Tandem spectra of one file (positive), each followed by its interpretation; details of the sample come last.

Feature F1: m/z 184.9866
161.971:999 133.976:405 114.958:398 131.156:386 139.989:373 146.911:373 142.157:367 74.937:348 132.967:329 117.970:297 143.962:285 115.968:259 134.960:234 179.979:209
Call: Reads as inorganic or metal-containing ion. (p = 0.65). RT = 9.4 min

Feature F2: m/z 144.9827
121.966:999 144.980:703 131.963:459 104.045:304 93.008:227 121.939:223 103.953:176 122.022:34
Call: Reads as inorganic or metal-containing ion. (p = 0.80). RT = 9.4 min

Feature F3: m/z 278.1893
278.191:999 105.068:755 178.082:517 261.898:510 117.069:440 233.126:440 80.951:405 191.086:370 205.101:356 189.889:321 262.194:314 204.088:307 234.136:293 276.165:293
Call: Tentative composition C20H24N+. A better scan would help confirm this. RT = 9.5 min

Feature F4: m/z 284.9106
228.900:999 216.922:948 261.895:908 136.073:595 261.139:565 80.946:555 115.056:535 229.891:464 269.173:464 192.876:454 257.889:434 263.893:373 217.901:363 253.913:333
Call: Reads as inorganic or metal-containing ion. (p = 0.65). RT = 9.5 min

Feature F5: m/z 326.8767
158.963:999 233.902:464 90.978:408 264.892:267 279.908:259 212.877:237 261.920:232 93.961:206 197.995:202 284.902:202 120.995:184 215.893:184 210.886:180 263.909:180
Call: Reads as inorganic or metal-containing ion. (p = 0.65). RT = 9.5 min

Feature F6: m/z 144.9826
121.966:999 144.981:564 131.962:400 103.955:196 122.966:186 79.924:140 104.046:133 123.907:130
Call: Reads as inorganic or metal-containing ion. (p = 0.80). RT = 9.5 min

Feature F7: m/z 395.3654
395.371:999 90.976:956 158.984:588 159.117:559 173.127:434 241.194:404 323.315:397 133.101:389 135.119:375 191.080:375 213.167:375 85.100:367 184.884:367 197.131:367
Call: Fragments with one fitting formula: 159.117 C12H15+, 133.101 C10H13+. No confident formula. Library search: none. RT = 9.6 min

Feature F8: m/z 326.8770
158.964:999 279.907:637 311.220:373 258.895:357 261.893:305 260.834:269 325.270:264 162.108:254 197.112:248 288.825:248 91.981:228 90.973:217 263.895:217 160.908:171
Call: Reads as inorganic or metal-containing ion. (p = 0.65). RT = 9.6 min

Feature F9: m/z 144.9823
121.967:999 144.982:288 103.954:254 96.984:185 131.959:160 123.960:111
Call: Reads as iron adduct ion (FeC3H7NO2+). A better scan would help confirm this. (p = 0.93). RT = 9.6 min

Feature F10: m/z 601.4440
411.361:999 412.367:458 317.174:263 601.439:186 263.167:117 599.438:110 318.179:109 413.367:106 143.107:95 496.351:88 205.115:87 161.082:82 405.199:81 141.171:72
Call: Fragments with one fitting formula: 161.082 C8H9N4+, 143.107 C8H15O2+. No confident formula. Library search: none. RT = 9.6 min

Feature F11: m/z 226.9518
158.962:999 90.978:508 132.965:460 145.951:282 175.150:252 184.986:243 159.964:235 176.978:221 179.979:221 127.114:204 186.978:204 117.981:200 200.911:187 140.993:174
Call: Reads as inorganic or metal-containing ion. (p = 0.65). RT = 9.7 min

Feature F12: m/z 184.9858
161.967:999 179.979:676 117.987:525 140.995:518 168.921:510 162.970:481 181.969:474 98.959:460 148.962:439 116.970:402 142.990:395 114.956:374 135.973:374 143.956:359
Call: Reads as inorganic or metal-containing ion. (p = 0.65). RT = 9.7 min

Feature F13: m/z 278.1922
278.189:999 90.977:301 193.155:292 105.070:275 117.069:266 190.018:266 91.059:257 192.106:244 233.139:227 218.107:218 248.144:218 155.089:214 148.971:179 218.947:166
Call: Fragments with one fitting formula: 117.069 C9H9+, 105.070 C8H9+. No confident formula. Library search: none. RT = 9.8 min

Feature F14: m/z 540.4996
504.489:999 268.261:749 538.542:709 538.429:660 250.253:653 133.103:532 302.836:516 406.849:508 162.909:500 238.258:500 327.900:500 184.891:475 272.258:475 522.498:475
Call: Tentative composition C33H66NO4+. Much of the strong signal is not assigned to this ion. RT = 9.8 min

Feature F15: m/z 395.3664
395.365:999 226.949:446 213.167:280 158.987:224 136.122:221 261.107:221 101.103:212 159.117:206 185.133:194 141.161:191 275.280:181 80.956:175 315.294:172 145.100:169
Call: Fragments with one fitting formula: 159.117 C12H15+. No confident formula. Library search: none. RT = 9.8 min

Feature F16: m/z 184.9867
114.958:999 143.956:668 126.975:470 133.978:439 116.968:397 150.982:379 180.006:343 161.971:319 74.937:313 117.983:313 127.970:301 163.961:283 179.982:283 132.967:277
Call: Reads as inorganic or metal-containing ion. (p = 0.65). RT = 9.8 min

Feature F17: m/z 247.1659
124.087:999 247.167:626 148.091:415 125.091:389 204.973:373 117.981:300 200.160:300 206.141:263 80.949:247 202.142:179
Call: Tentative composition C11H23N2O4+. A better scan would help confirm this. Much of the strong signal is not assigned to this ion. RT = 9.8 min

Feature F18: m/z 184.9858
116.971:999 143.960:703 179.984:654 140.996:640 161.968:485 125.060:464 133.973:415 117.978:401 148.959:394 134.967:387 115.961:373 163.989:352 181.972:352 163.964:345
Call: Reads as inorganic or metal-containing ion. (p = 0.65). RT = 9.9 min

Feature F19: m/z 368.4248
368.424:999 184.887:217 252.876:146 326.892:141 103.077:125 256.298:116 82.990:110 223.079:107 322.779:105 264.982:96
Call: Tentative composition C25H54N+. RT = 9.9 min

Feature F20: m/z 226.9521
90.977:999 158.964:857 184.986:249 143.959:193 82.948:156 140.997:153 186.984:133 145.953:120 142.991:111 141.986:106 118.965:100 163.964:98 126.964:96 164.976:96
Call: Reads as inorganic or metal-containing ion. (p = 0.65). RT = 9.9 min

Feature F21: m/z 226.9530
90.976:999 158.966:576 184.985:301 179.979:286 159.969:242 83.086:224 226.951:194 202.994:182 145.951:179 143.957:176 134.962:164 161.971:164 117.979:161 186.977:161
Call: Reads as inorganic or metal-containing ion. (p = 0.65). RT = 9.9 min

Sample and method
Organism or sample type: Homo sapiens
MS platform: maXis
Study design: Skin swabs from a single volunteer were collected at psoriasis lesions and at nearby healthy skin to compare skin metabolites. The design is a pilot observational comparison of lesional versus healthy skin, with blanks and empty swabs.
Method: C18 reverse phase, ESI positive, maXis
Clinical group: healthy
Material: skin swab
Extract: ethanol-water (1:1)
Data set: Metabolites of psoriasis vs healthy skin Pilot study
